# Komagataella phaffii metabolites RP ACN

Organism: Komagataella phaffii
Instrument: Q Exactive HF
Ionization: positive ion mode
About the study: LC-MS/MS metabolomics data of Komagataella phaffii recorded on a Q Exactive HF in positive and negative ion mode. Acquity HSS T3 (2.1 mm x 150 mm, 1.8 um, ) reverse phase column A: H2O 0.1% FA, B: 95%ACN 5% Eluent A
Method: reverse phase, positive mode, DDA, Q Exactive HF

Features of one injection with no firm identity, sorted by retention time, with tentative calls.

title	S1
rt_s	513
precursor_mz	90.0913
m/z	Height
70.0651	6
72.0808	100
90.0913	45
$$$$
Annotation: Tentatively Dimethylethanolamine, CN(C)CCO or a related isomer (C4H11NO, [M+H]+). Likely class: Organonitrogen compounds. Estimated probability 0.51.
Peak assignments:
- 72.0808 = C4H10N+ (loss of H2O)
- 90.0913 = C4H12NO+ precursor
Chance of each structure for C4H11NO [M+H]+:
- Dimethylethanolamine, CN(C)CCO 0.47
- none of these 0.53

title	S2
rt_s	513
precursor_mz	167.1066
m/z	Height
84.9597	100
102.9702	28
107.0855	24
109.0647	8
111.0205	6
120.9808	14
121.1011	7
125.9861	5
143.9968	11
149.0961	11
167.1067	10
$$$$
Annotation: Best ion formula, uncertain: C10H15O2+. May be an in-source fragment. Some main peaks are unassigned, so the spectrum may be mixed.

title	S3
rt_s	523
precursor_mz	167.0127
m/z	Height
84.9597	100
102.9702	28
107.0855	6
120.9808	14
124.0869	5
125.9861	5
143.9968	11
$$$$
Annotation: Reads as inorganic or metal-containing ion. Estimated probability 0.80.

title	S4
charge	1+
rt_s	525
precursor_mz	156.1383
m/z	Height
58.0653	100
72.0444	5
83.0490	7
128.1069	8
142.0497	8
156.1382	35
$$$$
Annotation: [M+H]+ of C9H17NO, probably Triacetonamine, CC1(C)CC(=O)CC(C)(C)N1. Estimated probability 0.82.
Peak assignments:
- 58.0653 = C3H8N+ (loss of C6H10O)
- 72.0444 = C3H6NO+ (loss of C6H12)
- 83.0490 = C5H7O+ (loss of C4H11N)
- 128.1069 = C7H14NO+ (loss of C2H4)
- 156.1382 = C9H18NO+ precursor
Chance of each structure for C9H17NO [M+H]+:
- Triacetonamine, CC1(C)CC(=O)CC(C)(C)N1 0.82
- none of these 0.18

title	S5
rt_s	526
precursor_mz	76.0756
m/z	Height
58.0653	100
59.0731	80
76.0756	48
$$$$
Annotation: Tentatively Trimethylamine N-oxide, C[N+](C)(C)[O-] or a related isomer (C3H9NO, [M+H]+). Likely class: Organonitrogen compounds. Estimated probability 0.52.
Peak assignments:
- 58.0653 = C3H8N+ (loss of H2O)
- 76.0756 = C3H10NO+ precursor
Chance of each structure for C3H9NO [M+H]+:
- Trimethylamine N-oxide, C[N+](C)(C)[O-] 0.48
- N-methylethanamine oxide, CC[NH+](C)[O-] 0.05
- 1-Amino-2-propanol, CC(O)CN 0.04
- none of these 0.43

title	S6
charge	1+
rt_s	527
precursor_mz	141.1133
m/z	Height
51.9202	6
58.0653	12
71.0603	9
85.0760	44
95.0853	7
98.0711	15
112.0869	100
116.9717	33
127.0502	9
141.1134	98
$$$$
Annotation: [M+H]+ of C6H12N4; probably Methenamine, C1N2CN3CN1CN(C2)C3 or a near isomer. Likely class: Diazinanes. Estimated probability 0.87.
Peak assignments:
- 58.0653 = C3H8N+ (loss of C3H5N3)
- 71.0603 = C3H7N2+ (loss of C3H6N2)
- 85.0760 = C4H9N2+ (loss of C2H4N2)
- 98.0711 = C4H8N3+ (loss of C2H5N)
- 112.0869 = C5H10N3+ (loss of CH3N)
- 141.1134 = C6H13N4+ precursor
Chance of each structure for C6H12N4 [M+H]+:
- Methenamine, C1N2CN3CN1CN(C2)C3 0.44
- none of these 0.56

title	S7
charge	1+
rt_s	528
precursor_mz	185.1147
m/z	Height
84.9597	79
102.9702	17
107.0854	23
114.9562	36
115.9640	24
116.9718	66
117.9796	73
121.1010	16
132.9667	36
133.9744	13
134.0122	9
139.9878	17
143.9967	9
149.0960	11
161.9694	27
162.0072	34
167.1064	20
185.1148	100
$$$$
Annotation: Reads as inorganic or metal-containing ion. Estimated probability 0.80.

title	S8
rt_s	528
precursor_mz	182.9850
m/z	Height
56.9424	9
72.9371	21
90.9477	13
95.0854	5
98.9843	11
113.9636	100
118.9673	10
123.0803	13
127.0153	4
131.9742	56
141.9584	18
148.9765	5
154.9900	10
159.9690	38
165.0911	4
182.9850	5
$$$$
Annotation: Reads as inorganic or metal-containing ion. Estimated probability 0.80.

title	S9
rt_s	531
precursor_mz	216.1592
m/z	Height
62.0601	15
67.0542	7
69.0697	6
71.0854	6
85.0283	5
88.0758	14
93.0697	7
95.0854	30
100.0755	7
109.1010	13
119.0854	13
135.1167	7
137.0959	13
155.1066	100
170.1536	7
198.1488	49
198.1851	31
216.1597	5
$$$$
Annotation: Best ion formula, uncertain: C11H22NO3+. Estimated probability 0.81.
Peak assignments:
- 62.0601 = C2H8NO+
- 67.0542 = C5H7+
- 69.0697 = C5H9+
- 71.0854 = C5H11+
- 85.0283 = C4H5O2+
- 88.0758 = C4H10NO+
- 93.0697 = C7H9+
- 95.0854 = C7H11+
- 100.0755 = C5H10NO+
- 109.1010 = C8H13+
- 119.0854 = C9H11+ (loss of C2H11NO3)
- 135.1167 = C10H15+ (loss of CH7NO3)
- 137.0959 = C9H13O+ (loss of C2H9NO2)
- 155.1066 = C9H15O2+ (loss of C2H7NO)
- 170.1536 = C10H20NO+ (loss of CH2O2)
- 198.1488 = C11H20NO2+ (loss of H2O)
- 216.1597 = C11H22NO3+ precursor

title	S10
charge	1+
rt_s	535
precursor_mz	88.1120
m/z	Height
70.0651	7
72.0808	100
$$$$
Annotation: Composition C5H14N+; not identified further. Likely class: Organonitrogen compounds. Estimated probability 1.00.
Peak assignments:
- 72.0808 = C4H10N+ (loss of CH4)

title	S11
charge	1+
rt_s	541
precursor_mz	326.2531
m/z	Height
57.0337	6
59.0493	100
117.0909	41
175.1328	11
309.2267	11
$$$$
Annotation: [M+NH4]+ of C15H32O6, probably PPG (5), CC(O)COC(C)COC(C)COC(C)COC(C)CO. Likely class: Organooxygen compounds. Estimated probability 0.71.
Peak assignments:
- 57.0337 = C3H5O+
- 59.0493 = C3H7O+
- 117.0909 = C6H13O2+
- 175.1328 = C9H19O3+
- 309.2267 = C15H33O6+ (loss of NH3)
Chance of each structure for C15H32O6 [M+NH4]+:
- PPG (5), CC(O)COC(C)COC(C)COC(C)COC(C)CO 0.71
- OCCCOCCCOCCCOCCCOCCCO 0.09
- CC(O)COCC(C)OC(C)COCC(C)OC(C)CO 0.03
- none of these 0.17

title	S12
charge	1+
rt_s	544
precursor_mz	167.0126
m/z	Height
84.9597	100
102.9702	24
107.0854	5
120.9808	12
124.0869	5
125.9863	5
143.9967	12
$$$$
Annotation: Reads as inorganic or metal-containing ion. Estimated probability 0.80.

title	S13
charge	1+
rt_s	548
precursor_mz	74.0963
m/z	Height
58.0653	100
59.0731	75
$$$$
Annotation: Composition C4H12N+; not identified further. Likely class: Organonitrogen compounds. Estimated probability 1.00.
Peak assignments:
- 58.0653 = C3H8N+ (loss of CH4)
Chance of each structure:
- N,N-Dimethylethylamine, CCN(C)C as [M+H]+ 0.07
- Tetramethylammonium, C[N+](C)(C)C as [M]+ 0.07
- Diethylamine, CCNCC as [M+H]+ 0.06
- Sec-Butylamine, CCC(C)N as [M+H]+ 0.04
- none of these 0.76

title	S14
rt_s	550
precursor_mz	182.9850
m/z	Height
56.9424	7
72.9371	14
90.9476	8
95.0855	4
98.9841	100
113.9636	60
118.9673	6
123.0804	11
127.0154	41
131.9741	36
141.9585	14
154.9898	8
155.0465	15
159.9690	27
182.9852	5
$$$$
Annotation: Reads as inorganic or metal-containing ion. Estimated probability 0.80.

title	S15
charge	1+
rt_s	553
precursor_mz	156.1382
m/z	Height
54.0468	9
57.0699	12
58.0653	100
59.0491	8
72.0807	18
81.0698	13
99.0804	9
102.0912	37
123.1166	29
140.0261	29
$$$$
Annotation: [M+H]+ of C9H17NO; best candidate, uncertain: Triacetonamine, CC1(C)CC(=O)CC(C)(C)N1. Estimated probability 0.64.
Peak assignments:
- 57.0699 = C4H9+ (loss of C5H9NO)
- 58.0653 = C3H8N+ (loss of C6H10O)
- 59.0491 = C3H7O+ (loss of C6H11N)
- 72.0807 = C4H10N+ (loss of C5H8O)
- 81.0698 = C6H9+ (loss of C3H9NO)
- 99.0804 = C6H11O+ (loss of C3H7N)
- 102.0912 = C5H12NO+ (loss of C4H6)
Chance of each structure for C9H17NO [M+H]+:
- Triacetonamine, CC1(C)CC(=O)CC(C)(C)N1 0.64
- none of these 0.36

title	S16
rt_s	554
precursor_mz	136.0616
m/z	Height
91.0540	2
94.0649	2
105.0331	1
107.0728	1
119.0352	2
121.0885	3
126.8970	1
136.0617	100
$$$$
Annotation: Best ion formula, uncertain: C5H6N5+.

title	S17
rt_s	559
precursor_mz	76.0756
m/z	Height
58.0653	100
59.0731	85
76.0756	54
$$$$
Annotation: [M+H]+ of C3H9NO; probably Trimethylamine N-oxide, C[N+](C)(C)[O-] or a near isomer. Likely class: Organonitrogen compounds. Estimated probability 0.70.
Peak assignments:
- 58.0653 = C3H8N+ (loss of H2O)
- 76.0756 = C3H10NO+ precursor
Chance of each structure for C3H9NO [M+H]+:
- Trimethylamine N-oxide, C[N+](C)(C)[O-] 0.38
- none of these 0.62

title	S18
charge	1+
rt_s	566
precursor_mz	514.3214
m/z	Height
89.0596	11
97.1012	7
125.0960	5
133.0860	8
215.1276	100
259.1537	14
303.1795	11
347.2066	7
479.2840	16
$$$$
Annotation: Ion C23H48NO11+, likely [M+NH4]+ of C23H44O11; structure open. Estimated probability 0.86.
Peak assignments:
- 89.0596 = C4H9O2+
- 97.1012 = C7H13+
- 125.0960 = C8H13O+
- 133.0860 = C6H13O3+
- 215.1276 = C11H19O4+
- 259.1537 = C13H23O5+
- 479.2840 = C23H43O10+ (loss of H2O + NH3)
Chance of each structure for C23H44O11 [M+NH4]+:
- O=C(O)CCCCCCCC(=O)OCCOCCOCCOCCOCCOCCOCCO (in silico) 0.15
- O=C(CCCCCCCC(=O)OCCOCCOCCOCCO)OCCOCCOCCO (in silico) 0.07
- none of these 0.78

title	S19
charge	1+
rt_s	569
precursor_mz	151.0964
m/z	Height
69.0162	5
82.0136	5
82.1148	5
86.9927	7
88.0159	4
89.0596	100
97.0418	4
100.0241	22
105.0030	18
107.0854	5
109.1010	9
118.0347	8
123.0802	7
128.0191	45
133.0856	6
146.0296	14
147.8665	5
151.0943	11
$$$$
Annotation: Tentatively Triethylene glycol, OCCOCCOCCO or a related isomer (C6H14O4, [M+H]+). Likely class: Organooxygen compounds. Estimated probability 0.52.
Peak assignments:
- 89.0596 = C4H9O2+ (loss of C2H6O2)
- 133.0856 = C6H13O3+ (loss of H2O)
Chance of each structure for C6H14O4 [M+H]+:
- Triethylene glycol, OCCOCCOCCO 0.46
- none of these 0.54

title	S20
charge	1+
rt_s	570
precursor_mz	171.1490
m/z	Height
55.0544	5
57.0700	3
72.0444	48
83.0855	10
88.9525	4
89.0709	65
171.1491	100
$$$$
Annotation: Ion C9H19N2O+, likely [M+H]+ of C9H18N2O; structure open. Estimated probability 0.89.
Peak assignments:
- 55.0544 = C4H7+
- 57.0700 = C4H9+
- 72.0444 = C3H6NO+ (loss of C6H13N)
- 83.0855 = C6H11+ (loss of C3H8N2O)
- 89.0709 = C3H9N2O+ (loss of C6H10)
- 171.1491 = C9H19N2O+ precursor
Chance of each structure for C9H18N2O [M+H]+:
- 3-Cyclohexyl-1,1-dimethylurea, CN(C)C(=O)NC1CCCCC1 0.28
- none of these 0.72

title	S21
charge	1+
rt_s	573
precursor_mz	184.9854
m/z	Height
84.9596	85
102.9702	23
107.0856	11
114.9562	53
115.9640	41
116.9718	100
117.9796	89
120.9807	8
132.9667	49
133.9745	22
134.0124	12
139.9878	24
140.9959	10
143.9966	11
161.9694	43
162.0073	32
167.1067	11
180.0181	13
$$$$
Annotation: Reads as inorganic or metal-containing ion. Estimated probability 0.80.

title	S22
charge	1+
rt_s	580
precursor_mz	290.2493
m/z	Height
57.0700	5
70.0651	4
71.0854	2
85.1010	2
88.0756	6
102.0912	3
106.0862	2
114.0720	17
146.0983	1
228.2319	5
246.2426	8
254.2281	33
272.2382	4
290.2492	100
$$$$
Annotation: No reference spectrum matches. No formula scored well. Precursor loses H2O to 272.2382, 2 H2O to 254.2281. Fragments with one fitting formula: 102.0912 C5H12NO+, 88.0756 C4H10NO+, 71.0854 C5H11+, 70.0651 C4H8N+, 57.0700 C4H9+.

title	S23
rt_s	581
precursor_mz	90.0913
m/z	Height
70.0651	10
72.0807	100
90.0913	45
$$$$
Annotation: Tentatively Dimethylethanolamine, CN(C)CCO or a related isomer (C4H11NO, [M+H]+). Likely class: Organonitrogen compounds. Estimated probability 0.52.
Peak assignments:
- 72.0807 = C4H10N+ (loss of H2O)
- 90.0913 = C4H12NO+ precursor
Chance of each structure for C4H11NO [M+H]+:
- Dimethylethanolamine, CN(C)CCO 0.45
- none of these 0.55

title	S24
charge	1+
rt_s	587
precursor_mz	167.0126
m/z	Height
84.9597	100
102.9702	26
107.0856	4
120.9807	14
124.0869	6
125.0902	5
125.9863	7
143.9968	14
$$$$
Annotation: Reads as inorganic or metal-containing ion. Estimated probability 0.80.

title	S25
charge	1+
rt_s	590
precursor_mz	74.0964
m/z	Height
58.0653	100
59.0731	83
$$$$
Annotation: Composition C4H12N+; not identified further. Likely class: Organonitrogen compounds. Estimated probability 1.00.
Peak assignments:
- 58.0653 = C3H8N+ (loss of CH4)
Chance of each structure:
- N,N-Dimethylethylamine, CCN(C)C as [M+H]+ 0.07
- Tetramethylammonium, C[N+](C)(C)C as [M]+ 0.07
- Diethylamine, CCNCC as [M+H]+ 0.06
- Sec-Butylamine, CCC(C)N as [M+H]+ 0.04
- none of these 0.76
